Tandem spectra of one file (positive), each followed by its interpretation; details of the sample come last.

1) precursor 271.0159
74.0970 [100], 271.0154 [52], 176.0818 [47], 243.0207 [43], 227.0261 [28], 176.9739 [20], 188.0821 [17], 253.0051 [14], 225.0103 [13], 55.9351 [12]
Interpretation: Losses from the precursor: H2O to 253.0051, CO to 243.0207, CO2 to 227.0261, CH2O2 to 225.0103. Eluted at 62 s.

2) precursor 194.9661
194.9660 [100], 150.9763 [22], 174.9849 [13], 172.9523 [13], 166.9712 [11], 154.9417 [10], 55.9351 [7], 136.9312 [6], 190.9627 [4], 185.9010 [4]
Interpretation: Losses from the precursor: CO to 166.9712, CO2 to 150.9763. Eluted at 63 s.

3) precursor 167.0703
128.9508 [100], 149.0597 [71] <C9H9O2+ (H2O lost)>, 109.0651 [71] <C7H9O+ (C2H2O2 lost)>, 84.9602 [61], 146.9614 [58], 123.0806 [54] <C8H11O+ (CO2 lost)>, 81.0704 [46] <C6H9+ (C3H2O3 lost)>, 121.0286 [42] <C7H5O2+ (C2H6O lost)>, 125.0599 [42] <C7H9O2+ (C2H2O lost)>, 95.0860 [33] <C7H11+ (C2O3 lost)>
Interpretation: Ion C9H11O3+, likely [M+H]+ of C9H10O3; structure open. Eluted at 61 s.

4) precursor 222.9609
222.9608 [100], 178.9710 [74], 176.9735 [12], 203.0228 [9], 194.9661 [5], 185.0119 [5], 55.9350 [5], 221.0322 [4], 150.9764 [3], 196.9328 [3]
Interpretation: Reads as inorganic or metal-containing ion. Eluted at 59 s.

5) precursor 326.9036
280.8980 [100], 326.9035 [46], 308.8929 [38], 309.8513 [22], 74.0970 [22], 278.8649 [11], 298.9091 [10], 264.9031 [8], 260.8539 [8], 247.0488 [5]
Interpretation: Reads as inorganic or metal-containing ion. Eluted at 61 s.

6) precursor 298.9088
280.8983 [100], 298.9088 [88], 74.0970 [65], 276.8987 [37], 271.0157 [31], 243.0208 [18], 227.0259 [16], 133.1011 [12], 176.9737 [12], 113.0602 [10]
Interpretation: Losses from the precursor: H2O to 280.8983. Fragments with one fitting formula: 74.0970 C4H12N+. Eluted at 61 s.

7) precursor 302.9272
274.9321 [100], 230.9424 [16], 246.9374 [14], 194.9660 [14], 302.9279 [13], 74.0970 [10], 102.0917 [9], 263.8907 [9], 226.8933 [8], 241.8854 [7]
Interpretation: Reads as inorganic or metal-containing ion. Eluted at 56 s.

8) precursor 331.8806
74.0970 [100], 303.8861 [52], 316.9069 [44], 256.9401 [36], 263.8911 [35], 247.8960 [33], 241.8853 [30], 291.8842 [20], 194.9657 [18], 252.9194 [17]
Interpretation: Reads as inorganic or metal-containing ion. Eluted at 56 s.

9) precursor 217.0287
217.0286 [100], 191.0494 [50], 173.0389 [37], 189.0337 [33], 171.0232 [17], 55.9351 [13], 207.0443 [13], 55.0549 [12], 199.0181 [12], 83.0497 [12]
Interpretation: Losses from the precursor: H2O to 199.0181, CO to 189.0337, CO2 to 173.0389, CH2O2 to 171.0232. Fragments with one fitting formula: 83.0497 C5H7O+. Eluted at 58 s.

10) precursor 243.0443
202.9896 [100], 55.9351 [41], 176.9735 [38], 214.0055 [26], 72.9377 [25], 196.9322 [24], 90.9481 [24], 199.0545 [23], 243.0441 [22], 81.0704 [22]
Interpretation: Losses from the precursor: CO2 to 199.0545. Fragments with one fitting formula: 81.0704 C6H9+. Eluted at 62 s.

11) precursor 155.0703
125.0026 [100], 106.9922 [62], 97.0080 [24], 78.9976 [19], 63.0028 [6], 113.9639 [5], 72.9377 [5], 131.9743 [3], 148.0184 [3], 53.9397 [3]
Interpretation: Best ion formula, uncertain: C8H11O3+. May be an in-source fragment. Much of the strong signal is not assigned to this ion. Eluted at 64 s.

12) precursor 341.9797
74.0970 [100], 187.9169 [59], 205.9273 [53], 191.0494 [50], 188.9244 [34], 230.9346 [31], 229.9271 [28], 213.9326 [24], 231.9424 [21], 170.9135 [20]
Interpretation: Reads as inorganic or metal-containing ion. Eluted at 63 s.

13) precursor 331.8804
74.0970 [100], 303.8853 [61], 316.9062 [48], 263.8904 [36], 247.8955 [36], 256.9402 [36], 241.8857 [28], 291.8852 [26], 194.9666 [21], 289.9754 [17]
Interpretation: Reads as inorganic or metal-containing ion. Eluted at 62 s.

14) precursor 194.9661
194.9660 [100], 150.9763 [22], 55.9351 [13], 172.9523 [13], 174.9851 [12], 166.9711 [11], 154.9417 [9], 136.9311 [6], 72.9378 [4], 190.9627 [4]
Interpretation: Losses from the precursor: CO to 166.9711, CO2 to 150.9763. Eluted at 58 s.

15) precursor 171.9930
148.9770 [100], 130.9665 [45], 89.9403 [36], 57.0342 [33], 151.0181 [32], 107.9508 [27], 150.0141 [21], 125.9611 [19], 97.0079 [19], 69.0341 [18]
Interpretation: Probably not a sample metabolite as such: iron adduct ion, FeC4H8N2O2+. A better scan would help confirm this. Eluted at 63 s.

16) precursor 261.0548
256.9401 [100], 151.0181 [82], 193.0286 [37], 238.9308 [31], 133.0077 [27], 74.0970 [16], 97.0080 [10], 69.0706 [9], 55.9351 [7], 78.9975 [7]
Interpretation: Unassigned. Eluted at 63 s.

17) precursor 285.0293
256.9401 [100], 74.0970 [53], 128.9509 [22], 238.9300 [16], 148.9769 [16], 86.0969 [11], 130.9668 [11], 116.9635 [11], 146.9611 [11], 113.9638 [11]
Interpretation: Reads as inorganic or metal-containing ion. Eluted at 63 s.

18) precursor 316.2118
216.1228 [100] <C10H18NO4+>, 316.2113 [53] <precursor>, 74.0970 [43] <C4H12N+>, 159.0651 [35] <C7H11O4+>, 176.0916 [28] <C7H14NO4+>, 256.9398 [27], 85.0653 [17] <C5H9O+>, 217.1261 [12], 115.0391 [11] <C5H7O3+>, 57.0705 [10] <C4H9+>
Interpretation: [M+H]+ of C16H29NO5; best candidate, uncertain: COC(=O)CCC(=O)OCCN1C(C)(C)CC(O)CC1(C)C. Eluted at 60 s.
Possible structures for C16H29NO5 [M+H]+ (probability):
- COC(=O)CCC(=O)OCCN1C(C)(C)CC(O)CC1(C)C, p=0.60
- not listed, p=0.40

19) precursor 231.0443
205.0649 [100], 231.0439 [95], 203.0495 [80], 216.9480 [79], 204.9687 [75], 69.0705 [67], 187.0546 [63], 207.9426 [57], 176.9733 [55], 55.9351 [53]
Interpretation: Losses from the precursor: CO to 203.0495, CO2 to 187.0546. Fragments with one fitting formula: 69.0705 C5H9+. Eluted at 62 s.

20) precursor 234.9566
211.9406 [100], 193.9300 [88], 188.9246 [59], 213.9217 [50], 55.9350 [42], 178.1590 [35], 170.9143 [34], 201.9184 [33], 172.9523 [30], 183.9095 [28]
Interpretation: Probably not a sample metabolite as such: iron adduct ion, FeC5H8N2O3Cl+. Eluted at 63 s.

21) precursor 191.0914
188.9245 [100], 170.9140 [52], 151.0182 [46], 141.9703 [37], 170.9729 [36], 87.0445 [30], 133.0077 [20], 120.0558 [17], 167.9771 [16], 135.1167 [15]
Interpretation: Best ion formula, uncertain: C8H15O5+. This spectrum alone may not be enough to confirm it. Much of the strong signal is not assigned to this ion. Eluted at 64 s.

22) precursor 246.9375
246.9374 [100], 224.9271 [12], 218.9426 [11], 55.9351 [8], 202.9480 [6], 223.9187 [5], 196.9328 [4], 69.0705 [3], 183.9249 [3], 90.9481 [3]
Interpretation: Losses from the precursor: CO to 218.9426, CO2 to 202.9480. Eluted at 60 s.

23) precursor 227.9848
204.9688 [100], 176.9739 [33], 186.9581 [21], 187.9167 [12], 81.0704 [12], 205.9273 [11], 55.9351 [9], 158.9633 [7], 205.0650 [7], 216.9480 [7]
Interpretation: No confident match or formula. Eluted at 60 s.

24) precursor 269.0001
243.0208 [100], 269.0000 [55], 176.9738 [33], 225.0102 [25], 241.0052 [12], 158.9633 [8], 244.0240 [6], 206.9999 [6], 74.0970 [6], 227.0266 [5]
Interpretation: Losses from the precursor: CO to 241.0052, CO2 to 225.0102. Eluted at 57 s.

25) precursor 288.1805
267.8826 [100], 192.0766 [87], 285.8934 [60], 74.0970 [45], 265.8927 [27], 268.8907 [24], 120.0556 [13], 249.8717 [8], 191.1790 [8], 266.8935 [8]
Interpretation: The ion is C14H26NO5+. Much of the strong signal is not assigned to this ion. Eluted at 64 s.

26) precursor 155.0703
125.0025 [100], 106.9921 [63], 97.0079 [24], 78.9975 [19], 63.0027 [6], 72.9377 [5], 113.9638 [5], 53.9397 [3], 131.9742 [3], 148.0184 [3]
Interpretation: Best ion formula, uncertain: C8H11O3+. This spectrum alone may not be enough to confirm it. Much of the strong signal is not assigned to this ion. Eluted at 58 s.

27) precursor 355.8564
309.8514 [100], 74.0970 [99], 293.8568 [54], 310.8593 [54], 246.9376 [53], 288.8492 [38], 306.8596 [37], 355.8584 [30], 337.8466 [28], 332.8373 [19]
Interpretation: Reads as inorganic or metal-containing ion. Eluted at 63 s.

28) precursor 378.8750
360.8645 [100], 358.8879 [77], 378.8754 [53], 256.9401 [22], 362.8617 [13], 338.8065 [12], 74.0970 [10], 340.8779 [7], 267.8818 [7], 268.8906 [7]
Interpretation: Reads as inorganic or metal-containing ion. Eluted at 62 s.

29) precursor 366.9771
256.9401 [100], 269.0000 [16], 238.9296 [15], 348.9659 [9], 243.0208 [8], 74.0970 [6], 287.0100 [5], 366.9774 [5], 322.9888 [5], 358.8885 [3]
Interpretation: Reads as inorganic or metal-containing ion. Eluted at 57 s.

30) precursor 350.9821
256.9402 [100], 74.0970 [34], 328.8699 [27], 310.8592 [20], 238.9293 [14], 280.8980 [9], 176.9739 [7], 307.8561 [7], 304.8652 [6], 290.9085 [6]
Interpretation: Fragments with one fitting formula: 74.0970 C4H12N+. Eluted at 63 s.

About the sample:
Source given for the study: environmental samples
MS platform: Q Exactive HF
Preparation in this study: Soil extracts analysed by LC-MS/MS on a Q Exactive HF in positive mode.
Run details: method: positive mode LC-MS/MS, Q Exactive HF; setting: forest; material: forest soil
Study: Tuebingen Forest Soil Meta-Metabolome
Keywords: Soil, Meta-Metabolome
Accession: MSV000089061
